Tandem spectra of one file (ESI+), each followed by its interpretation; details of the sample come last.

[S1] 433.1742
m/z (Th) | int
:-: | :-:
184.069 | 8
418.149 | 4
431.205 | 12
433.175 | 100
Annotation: Ion formula C23H26N2NaO5+; adduct and structure open. Another ion of the same compound would help confirm this. RT 4.5 min.

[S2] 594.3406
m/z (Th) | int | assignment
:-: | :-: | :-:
104.108 | 16 | C5H14NO+
184.073 | 100 | 
185.080 | 6 | 
409.259 | 6 | C23H37O6+
533.248 | 7 | 
576.332 | 17 | C28H51NO9P+
577.336 | 7 | 
578.342 | 4 | 
592.321 | 7 | 
594.340 | 10 | C28H53NO10P+ precursor
Annotation: Ion C28H53NO10P+, likely [M+H]+ of C28H52NO10P; structure open. Confidence 0.78. RT 4.7 min.
Chance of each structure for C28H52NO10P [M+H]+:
  CCCCCC(O)C=CC1C(O)CC(O)C1CC=CCCCC(=O)OC(CO)COP(=O)([O-])OCC[N+](C)(C)C (in silico) 0.07
  CCCCCC(O)C=CC1C2CC(OO2)C1CCCCCCC(=O)OC(CO)COP(=O)([O-])OCC[N+](C)(C)C (in silico) 0.03
  something else 0.90

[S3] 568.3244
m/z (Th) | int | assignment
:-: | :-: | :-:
104.107 | 17 | C5H14NO+
125.000 | 3 | 
184.074 | 100 | 
185.077 | 7 | 
213.114 | 3 | 
258.110 | 4 | 
412.210 | 5 | C17H35NO8P+
550.311 | 4 | 
552.331 | 7 | 
568.325 | 19 | C26H51NO10P+ precursor
Annotation: A weak lead: PC 18:1;O2, C26H50NO10P, [M+H]+. Confidence 0.86. RT 4.7 min.

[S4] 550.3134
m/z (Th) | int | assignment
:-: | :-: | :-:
86.098 | 1 | 
104.107 | 12 | C5H14NO+
124.998 | 4 | 
184.073 | 100 | 
185.075 | 6 | 
253.146 | 1 | 
258.107 | 2 | 
532.304 | 6 | C26H47NO8P+
533.313 | 2 | 
550.314 | 14 | C26H49NO9P+ precursor
Annotation: Ion C26H49NO9P+, likely [M+H]+ of C26H48NO9P; structure open. Likely class: Glycerophospholipids. Confidence 0.88. RT 5.0 min.

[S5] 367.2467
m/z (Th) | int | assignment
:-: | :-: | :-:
85.029 | 67 | C4H5O2+
91.055 | 10 | C7H7+
93.071 | 16 | C7H9+
95.088 | 12 | 
107.086 | 20 | C8H11+
121.099 | 10 | 
131.087 | 10 | 
144.100 | 27 | 
145.099 | 13 | 
367.247 | 100 | C19H36NaO5+ precursor
Annotation: A weak lead: FA 19:1;O3, C19H36O5, [M+Na]+. Another ion of the same compound would help confirm this. Confidence 0.59. RT 5.7 min.

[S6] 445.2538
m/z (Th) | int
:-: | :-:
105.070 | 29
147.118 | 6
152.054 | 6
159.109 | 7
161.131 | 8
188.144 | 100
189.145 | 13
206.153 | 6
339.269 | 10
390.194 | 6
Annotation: Fragments with one fitting formula: 147.118 C11H15+, 105.070 C8H9+. RT 5.9 min.

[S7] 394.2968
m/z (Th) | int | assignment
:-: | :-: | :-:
85.029 | 100 | C4H5O2+
95.087 | 12 | 
109.100 | 19 | C8H13+
144.100 | 23 | 
145.101 | 10 | 
184.075 | 10 | 
335.222 | 11 | C20H31O4+
351.185 | 14 | 
392.331 | 17 | 
394.297 | 85 | C23H40NO4+ precursor
Annotation: Ion formula probably C23H40NO4+. Likely class: Fatty Acyls. Confidence 0.83. RT 6.3 min.

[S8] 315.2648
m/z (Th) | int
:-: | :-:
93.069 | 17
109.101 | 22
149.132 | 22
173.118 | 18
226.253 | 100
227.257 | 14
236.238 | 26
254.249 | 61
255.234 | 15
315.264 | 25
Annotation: Formula candidates: C17H35N2O3+ (80% of fragment height). Fragments with one fitting formula: 173.118 C9H17O3+, 109.101 C8H13+. RT 6.5 min.

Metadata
Source given for the study: food metagenome
Instrument: maXis
Run details: method: C18 reverse phase UHPLC, ESI positive, Bruker maXis impact HD; extract: ethanol-water (19:1); material: Trout_raw; setting: solid material, frozen
Title: GFOP - Food - Beverage - Data set 1
